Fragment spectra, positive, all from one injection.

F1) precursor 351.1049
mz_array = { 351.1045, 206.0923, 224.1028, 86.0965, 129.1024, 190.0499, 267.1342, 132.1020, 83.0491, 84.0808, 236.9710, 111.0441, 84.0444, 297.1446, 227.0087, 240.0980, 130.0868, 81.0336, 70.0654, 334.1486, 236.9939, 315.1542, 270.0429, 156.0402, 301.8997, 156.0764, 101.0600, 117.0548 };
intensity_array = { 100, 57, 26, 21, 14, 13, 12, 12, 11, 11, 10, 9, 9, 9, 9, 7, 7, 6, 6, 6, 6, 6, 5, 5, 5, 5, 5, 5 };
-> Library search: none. No confident formula. By mass alone: 156.0764 C6H10N3O2+, 132.1020 C6H14NO2+, 130.0868 C6H12NO2+, 129.1024 C6H13N2O+, 117.0548 C5H9O3+, 111.0441 C6H7O2+, 101.0600 C5H9O2+, 86.0965 C5H12N+, 84.0808 C5H10N+, 84.0444 C4H6NO+, 83.0491 C5H7O+, 81.0336 C5H5O+, 70.0654 C4H8N+. Possible markers: 86.0965 (leucine or isoleucine immonium), 84.0808 (lysine or pipecolate immonium), 84.0444 (glutamate or glutamine fragment). Retention time: 25 s.

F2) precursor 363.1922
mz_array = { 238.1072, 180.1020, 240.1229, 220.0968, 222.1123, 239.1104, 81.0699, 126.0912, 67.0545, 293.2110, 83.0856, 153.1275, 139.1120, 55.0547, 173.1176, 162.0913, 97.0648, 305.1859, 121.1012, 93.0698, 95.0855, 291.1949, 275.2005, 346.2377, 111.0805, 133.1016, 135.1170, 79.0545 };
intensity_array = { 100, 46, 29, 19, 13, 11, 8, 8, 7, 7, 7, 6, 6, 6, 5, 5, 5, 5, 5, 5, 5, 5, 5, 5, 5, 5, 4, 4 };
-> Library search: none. Tentative formulas, best first: C19H27N2O5+ (91% of fragment height). By mass alone: 173.1176 C9H17O3+, 153.1275 C10H17O+, 139.1120 C9H15O+, 126.0912 C7H12NO+, 121.1012 C9H13+, 97.0648 C6H9O+, 93.0698 C7H9+, 83.0856 C6H11+, 81.0699 C6H9+, 67.0545 C5H7+, 55.0547 C4H7+. Retention time: 206 s.

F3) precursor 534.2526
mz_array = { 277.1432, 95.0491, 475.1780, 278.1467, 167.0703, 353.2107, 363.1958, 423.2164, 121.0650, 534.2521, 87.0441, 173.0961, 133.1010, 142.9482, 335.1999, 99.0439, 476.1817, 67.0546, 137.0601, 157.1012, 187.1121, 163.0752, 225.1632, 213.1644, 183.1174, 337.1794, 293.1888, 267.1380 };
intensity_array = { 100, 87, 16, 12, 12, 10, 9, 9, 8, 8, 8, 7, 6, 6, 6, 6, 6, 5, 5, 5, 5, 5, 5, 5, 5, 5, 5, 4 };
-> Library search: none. Tentative formulas, best first: C28H40NO7S+ (88% of fragment height). By mass alone: 167.0703 C9H11O3+, 157.1012 C12H13+, 137.0601 C8H9O2+, 133.1010 C10H13+, 121.0650 C8H9O+, 99.0439 C5H7O2+, 95.0491 C6H7O+, 87.0441 C4H7O2+, 67.0546 C5H7+. Retention time: 233 s.

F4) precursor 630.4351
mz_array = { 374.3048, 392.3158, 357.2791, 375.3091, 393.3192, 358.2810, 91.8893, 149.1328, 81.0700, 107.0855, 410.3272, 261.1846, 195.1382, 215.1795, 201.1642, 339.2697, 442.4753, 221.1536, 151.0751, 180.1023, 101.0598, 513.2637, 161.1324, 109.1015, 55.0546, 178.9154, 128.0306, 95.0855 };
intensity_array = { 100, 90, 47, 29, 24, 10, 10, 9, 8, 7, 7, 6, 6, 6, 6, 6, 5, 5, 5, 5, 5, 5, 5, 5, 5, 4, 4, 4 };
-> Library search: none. No confident formula. By mass alone: 149.1328 C11H17+, 107.0855 C8H11+, 101.0598 C5H9O2+, 81.0700 C6H9+. Retention time: 235 s.

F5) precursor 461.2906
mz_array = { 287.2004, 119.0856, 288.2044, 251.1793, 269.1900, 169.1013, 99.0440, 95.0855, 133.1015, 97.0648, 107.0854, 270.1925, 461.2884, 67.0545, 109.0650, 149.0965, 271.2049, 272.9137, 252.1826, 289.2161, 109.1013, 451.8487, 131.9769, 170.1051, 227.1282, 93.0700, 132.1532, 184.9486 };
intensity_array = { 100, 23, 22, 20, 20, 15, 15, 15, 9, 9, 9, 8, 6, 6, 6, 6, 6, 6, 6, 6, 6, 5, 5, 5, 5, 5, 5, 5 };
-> Best ion formula, uncertain: C27H41O6+. A better scan would help confirm this. (p = 0.64). Retention time: 278 s.
Assigned peaks: 461.2884 = C27H41O6+ (precursor) | 289.2161 = C19H29O2+ (C8H12O4 lost) | 287.2004 = C19H27O2+ (C8H14O4 lost) | 271.2049 = C19H27O+ (C8H14O5 lost) | 269.1900 = C19H25O+ (C8H16O5 lost) | 251.1793 = C19H23+ | 227.1282 = C12H19O4+ | 169.1013 = C13H13+ | 149.0965 = C10H13O+ | 133.1015 = C10H13+ | 119.0856 = C9H11+ | 109.1013 = C8H13+ | 109.0650 = C7H9O+ | 107.0854 = C8H11+ | 99.0440 = C5H7O2+ | 97.0648 = C6H9O+ | 95.0855 = C7H11+ | 93.0700 = C7H9+ | 67.0545 = C5H7+

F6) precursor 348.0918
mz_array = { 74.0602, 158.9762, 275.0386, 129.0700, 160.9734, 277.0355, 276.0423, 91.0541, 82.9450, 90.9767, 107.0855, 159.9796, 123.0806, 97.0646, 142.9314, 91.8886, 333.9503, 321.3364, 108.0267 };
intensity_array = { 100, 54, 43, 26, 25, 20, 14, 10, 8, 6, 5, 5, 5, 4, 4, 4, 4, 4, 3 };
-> [M+H]+ of C19H19Cl2NO; a weak lead is CCC(=O)NC1CCC(c2ccc(Cl)c(Cl)c2)c2ccccc21 or something close to it. (p = 0.50). Retention time: 326 s.
Assigned peaks: 275.0386 = C16H13Cl2+ (C3H7NO lost) | 158.9762 = C7H5Cl2+ (C12H15NO lost) | 129.0700 = C10H9+ | 123.0806 = C8H11O+ | 107.0855 = C8H11+ | 97.0646 = C6H9O+ | 91.0541 = C7H7+ | 82.9450 = CHCl2+ | 74.0602 = C3H8NO+
Candidates for C19H19Cl2NO [M+H]+, with the chance of each: CCC(=O)NC1CCC(c2ccc(Cl)c(Cl)c2)c2ccccc21 0.33 | not listed 0.67

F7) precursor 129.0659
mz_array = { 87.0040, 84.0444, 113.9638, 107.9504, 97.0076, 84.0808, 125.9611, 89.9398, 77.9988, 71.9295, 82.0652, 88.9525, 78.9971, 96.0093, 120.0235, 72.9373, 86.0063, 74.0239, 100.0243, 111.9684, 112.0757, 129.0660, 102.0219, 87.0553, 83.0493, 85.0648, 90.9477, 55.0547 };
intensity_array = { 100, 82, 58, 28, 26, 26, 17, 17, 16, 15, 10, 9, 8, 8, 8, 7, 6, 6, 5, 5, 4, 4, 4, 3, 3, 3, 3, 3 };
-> Composition C5H9N2O2+; not identified further. Much of the strong signal is not assigned to this ion. Retention time: 532 s.
